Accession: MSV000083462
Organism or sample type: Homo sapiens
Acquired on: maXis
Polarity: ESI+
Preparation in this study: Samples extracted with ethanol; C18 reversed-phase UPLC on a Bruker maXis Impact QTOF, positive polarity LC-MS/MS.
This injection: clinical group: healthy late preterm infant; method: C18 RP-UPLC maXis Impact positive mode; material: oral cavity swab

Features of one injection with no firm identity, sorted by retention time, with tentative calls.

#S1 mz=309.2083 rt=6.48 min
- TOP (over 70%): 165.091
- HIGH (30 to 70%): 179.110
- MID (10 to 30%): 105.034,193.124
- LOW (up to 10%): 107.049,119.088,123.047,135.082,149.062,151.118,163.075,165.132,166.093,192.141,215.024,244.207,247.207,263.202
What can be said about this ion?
C18H29O4+; most likely C18H28O4 as [M+H]+. No structure assigned. A better scan would help confirm this. Confidence 0.71.
Peak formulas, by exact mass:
  105.034 = C7H5O+
  107.049 = C7H7O+
  135.082 = C9H11O+ loss of C9H18O3
  149.062 = C9H9O2+ loss of C9H20O2
  163.075 = C10H11O2+ loss of C8H18O2
  165.091 = C10H13O2+ loss of C8H16O2
  179.110 = C11H15O2+ loss of C7H14O2
  193.124 = C12H17O2+ loss of C6H12O2
  247.207 = C17H27O+ loss of CH2O3
  263.202 = C17H27O2+ loss of CH2O2

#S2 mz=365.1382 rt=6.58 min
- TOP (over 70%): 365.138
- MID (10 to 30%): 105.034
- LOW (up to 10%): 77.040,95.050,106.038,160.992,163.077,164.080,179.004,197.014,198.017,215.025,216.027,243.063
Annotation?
[M+Na]+ of C20H22O5; best candidate, uncertain: Di(propylene glycol) dibenzoate, CC(COCC(C)OC(=O)c1ccccc1)OC(=O)c1ccccc1. Class: Benzene and substituted derivatives. Confidence 0.55.
Candidates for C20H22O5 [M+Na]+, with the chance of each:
  0.55 Di(propylene glycol) dibenzoate, CC(COCC(C)OC(=O)c1ccccc1)OC(=O)c1ccccc1
  0.16 2-(2-benzoyloxypropoxy)propyl benzoate, CC(COC(=O)c1ccccc1)OCC(C)OC(=O)c1ccccc1
  0.07 2-(1-benzoyloxypropan-2-yloxy)propyl benzoate, CC(COC(=O)c1ccccc1)OC(C)COC(=O)c1ccccc1
  0.22 none of these
Peak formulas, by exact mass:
  95.050 = C6H7O+
  105.034 = C7H5O+
  163.077 = C10H11O2+
  365.138 = precursor

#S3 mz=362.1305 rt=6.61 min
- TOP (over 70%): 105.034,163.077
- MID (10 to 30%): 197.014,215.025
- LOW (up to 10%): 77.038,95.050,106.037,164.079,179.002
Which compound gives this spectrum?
No formula scored well. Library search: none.

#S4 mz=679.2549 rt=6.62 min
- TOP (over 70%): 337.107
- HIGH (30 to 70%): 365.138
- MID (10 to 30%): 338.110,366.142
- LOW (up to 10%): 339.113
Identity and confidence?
Candidate ion formulas, none certain: C40H39O10+ 0.13. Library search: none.

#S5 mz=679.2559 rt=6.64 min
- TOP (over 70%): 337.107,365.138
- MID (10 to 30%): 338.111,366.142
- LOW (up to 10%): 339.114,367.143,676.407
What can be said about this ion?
Candidate ion formulas, none certain: C31H44NaO15+ 0.09. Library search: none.

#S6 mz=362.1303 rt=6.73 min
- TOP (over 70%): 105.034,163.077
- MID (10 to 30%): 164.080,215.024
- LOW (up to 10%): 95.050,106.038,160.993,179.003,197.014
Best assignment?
No formula scored well. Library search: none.

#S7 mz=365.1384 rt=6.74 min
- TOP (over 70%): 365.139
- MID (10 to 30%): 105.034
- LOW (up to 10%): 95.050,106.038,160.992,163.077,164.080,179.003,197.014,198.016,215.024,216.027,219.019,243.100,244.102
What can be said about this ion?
[M+Na]+ of C20H22O5; best candidate, uncertain: Di(propylene glycol) dibenzoate, CC(COCC(C)OC(=O)c1ccccc1)OC(=O)c1ccccc1. Class: Benzene and substituted derivatives. Confidence 0.55.
Candidates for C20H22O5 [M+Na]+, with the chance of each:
  0.55 Di(propylene glycol) dibenzoate, CC(COCC(C)OC(=O)c1ccccc1)OC(=O)c1ccccc1
  0.16 2-(2-benzoyloxypropoxy)propyl benzoate, CC(COC(=O)c1ccccc1)OCC(C)OC(=O)c1ccccc1
  0.07 2-(1-benzoyloxypropan-2-yloxy)propyl benzoate, CC(COC(=O)c1ccccc1)OC(C)COC(=O)c1ccccc1
  0.22 none of these
Peak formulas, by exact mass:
  105.034 = C7H5O+
  163.077 = C10H11O2+
  365.139 = precursor

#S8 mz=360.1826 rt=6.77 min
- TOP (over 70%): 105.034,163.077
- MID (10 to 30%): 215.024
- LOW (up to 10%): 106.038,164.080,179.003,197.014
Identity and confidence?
[M+NH4]+ of C20H22O5; best candidate, uncertain: Di(propylene glycol) dibenzoate, CC(COCC(C)OC(=O)c1ccccc1)OC(=O)c1ccccc1. Confidence 0.62.
Candidates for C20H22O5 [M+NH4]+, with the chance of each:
  0.62 Di(propylene glycol) dibenzoate, CC(COCC(C)OC(=O)c1ccccc1)OC(=O)c1ccccc1
  0.14 2-(2-benzoyloxypropoxy)propyl benzoate, CC(COC(=O)c1ccccc1)OCC(C)OC(=O)c1ccccc1
  0.06 2-(1-benzoyloxypropan-2-yloxy)propyl benzoate, CC(COC(=O)c1ccccc1)OC(C)COC(=O)c1ccccc1
  0.04 3-(3-benzoyloxypropoxy)propyl benzoate, O=C(OCCCOCCCOC(=O)c1ccccc1)c1ccccc1
  0.14 none of these
Peak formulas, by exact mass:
  105.034 = C7H5O+
  163.077 = C10H11O2+ loss of C10H15NO3

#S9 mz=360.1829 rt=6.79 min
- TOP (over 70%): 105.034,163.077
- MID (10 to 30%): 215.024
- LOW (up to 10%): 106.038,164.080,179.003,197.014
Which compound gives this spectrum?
[M+NH4]+ of C20H22O5; best candidate, uncertain: Di(propylene glycol) dibenzoate, CC(COCC(C)OC(=O)c1ccccc1)OC(=O)c1ccccc1. Confidence 0.62.
Candidates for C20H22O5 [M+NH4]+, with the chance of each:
  0.62 Di(propylene glycol) dibenzoate, CC(COCC(C)OC(=O)c1ccccc1)OC(=O)c1ccccc1
  0.14 2-(2-benzoyloxypropoxy)propyl benzoate, CC(COC(=O)c1ccccc1)OCC(C)OC(=O)c1ccccc1
  0.06 2-(1-benzoyloxypropan-2-yloxy)propyl benzoate, CC(COC(=O)c1ccccc1)OC(C)COC(=O)c1ccccc1
  0.04 3-(3-benzoyloxypropoxy)propyl benzoate, O=C(OCCCOCCCOC(=O)c1ccccc1)c1ccccc1
  0.14 none of these
Peak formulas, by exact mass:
  105.034 = C7H5O+
  163.077 = C10H11O2+ loss of C10H15NO3

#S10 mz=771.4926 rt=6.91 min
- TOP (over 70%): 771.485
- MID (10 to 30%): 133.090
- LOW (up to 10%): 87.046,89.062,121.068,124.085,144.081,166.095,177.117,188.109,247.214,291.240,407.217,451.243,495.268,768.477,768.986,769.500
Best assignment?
Small ions: 89.062 C4H9O2+, 87.046 C4H7O2+. Possible markers: 89.062 (polyethylene glycol unit). No formula scored well. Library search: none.

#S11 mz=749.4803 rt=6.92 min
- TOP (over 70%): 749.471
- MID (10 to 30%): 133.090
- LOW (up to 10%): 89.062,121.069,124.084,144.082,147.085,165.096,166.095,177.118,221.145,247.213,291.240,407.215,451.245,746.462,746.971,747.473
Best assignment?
No formula scored well. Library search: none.

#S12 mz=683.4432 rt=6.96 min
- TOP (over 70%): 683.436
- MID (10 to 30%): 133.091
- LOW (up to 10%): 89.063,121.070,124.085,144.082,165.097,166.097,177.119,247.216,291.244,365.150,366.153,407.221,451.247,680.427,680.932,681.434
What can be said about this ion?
Ion formula probably C35H64NaO11+. A better scan would help confirm this.

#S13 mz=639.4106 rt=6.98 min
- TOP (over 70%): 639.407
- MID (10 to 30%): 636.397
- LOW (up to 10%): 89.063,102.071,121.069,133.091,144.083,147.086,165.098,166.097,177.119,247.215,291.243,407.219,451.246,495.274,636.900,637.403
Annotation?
Ion formula probably C33H60NaO10+. A better scan would help confirm this.

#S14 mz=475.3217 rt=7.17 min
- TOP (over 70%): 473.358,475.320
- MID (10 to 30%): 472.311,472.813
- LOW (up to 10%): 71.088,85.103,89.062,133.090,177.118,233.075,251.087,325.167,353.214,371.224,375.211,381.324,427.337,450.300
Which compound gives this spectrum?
Ion formula probably C27H43N2O5+. The call may need more than this one scan. Much of the strong signal is not assigned to this ion.

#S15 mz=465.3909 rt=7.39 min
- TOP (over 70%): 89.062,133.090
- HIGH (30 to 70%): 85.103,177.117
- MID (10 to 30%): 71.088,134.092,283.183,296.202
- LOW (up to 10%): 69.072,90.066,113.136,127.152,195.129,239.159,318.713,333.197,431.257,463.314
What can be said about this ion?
Small ions: 89.062 C4H9O2+, 85.103 C6H13+, 69.072 C5H9+. Possible markers: 89.062 (polyethylene glycol unit). No formula scored well. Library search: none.

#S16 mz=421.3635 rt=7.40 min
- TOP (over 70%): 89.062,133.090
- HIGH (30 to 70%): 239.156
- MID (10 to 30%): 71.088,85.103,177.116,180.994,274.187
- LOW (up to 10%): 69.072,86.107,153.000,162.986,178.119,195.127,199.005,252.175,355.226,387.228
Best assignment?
Small ions: 89.062 C4H9O2+, 85.103 C6H13+, 71.088 C5H11+. Possible markers: 89.062 (polyethylene glycol unit). No formula scored well. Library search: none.

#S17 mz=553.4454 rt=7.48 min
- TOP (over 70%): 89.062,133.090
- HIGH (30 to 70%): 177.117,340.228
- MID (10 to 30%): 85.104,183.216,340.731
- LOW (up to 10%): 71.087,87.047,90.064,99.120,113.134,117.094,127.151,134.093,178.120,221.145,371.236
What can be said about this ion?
Ion formula probably C28H61N2O8+. This ion alone may not settle the call. Confidence 0.90.
Peak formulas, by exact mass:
  71.087 = C5H11+
  113.134 = C8H17+
  371.236 = C15H35N2O8+ loss of C13H26

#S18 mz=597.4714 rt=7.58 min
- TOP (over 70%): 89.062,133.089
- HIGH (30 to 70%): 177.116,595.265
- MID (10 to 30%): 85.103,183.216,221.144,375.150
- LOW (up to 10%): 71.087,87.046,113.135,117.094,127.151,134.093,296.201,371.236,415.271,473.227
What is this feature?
Small ions: 127.151 C9H19+, 89.062 C4H9O2+, 87.046 C4H7O2+, 85.103 C6H13+. Possible markers: 89.062 (polyethylene glycol unit). No formula scored well. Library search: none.

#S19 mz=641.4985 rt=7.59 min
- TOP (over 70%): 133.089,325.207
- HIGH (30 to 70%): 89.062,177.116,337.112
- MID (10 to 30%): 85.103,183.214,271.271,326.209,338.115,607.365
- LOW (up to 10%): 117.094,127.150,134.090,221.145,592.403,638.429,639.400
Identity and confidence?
Small ions: 127.150 C9H19+, 89.062 C4H9O2+, 85.103 C6H13+. Possible markers: 89.062 (polyethylene glycol unit). No formula scored well. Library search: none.

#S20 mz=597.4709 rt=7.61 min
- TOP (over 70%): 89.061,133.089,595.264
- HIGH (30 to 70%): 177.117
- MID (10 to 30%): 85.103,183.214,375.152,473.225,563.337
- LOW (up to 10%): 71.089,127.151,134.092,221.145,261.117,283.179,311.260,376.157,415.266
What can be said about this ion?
Small ions: 89.061 C4H9O2+, 85.103 C6H13+. Possible markers: 89.061 (polyethylene glycol unit). No formula scored well. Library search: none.

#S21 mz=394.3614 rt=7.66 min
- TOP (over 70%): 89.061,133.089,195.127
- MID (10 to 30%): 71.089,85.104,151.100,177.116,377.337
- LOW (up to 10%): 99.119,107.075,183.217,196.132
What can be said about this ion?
Losses from the precursor: NH3 to 377.337. Small ions: 99.119 C7H15+, 89.061 C4H9O2+. Possible markers: 89.061 (polyethylene glycol unit). No formula scored well. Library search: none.

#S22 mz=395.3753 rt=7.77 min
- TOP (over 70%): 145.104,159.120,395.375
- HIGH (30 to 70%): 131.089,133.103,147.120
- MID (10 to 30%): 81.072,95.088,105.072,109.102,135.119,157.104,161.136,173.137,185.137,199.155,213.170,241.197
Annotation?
Small ions: 135.119 C10H15+, 95.088 C7H11+, 81.072 C6H9+. No formula scored well. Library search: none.

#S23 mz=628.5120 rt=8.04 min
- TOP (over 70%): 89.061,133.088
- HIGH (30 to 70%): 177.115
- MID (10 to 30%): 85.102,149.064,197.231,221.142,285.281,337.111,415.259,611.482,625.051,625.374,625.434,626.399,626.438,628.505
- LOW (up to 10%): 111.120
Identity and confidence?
Small ions: 89.061 C4H9O2+, 85.102 C6H13+. Possible markers: 89.061 (polyethylene glycol unit). No formula scored well. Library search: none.

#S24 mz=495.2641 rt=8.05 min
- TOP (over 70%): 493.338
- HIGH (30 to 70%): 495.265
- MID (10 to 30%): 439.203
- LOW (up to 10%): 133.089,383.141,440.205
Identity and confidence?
Ion formula probably C30H40O4P+. A better scan would help confirm this.

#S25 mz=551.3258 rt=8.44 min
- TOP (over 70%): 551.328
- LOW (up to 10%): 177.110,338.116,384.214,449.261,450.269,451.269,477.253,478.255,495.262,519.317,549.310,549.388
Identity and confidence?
C33H44FN2O4+; most likely C33H43FN2O4 as [M+H]+. No structure assigned. A better scan would help confirm this. Confidence 0.71.
Candidates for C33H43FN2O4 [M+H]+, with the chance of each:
  0.27 Cc1nc2c(cc(C3CCC(C)(C)CC3)n2C)c(-c2cc(F)c3c(c2C)CCCO3)c1C(OC(C)(C)C)C(=O)O
  0.73 none of these
Peak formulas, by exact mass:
  450.269 = C28H36NO4+ loss of C5H8FN
  477.253 = C29H34FN2O3+ loss of C4H10O
  551.328 = precursor
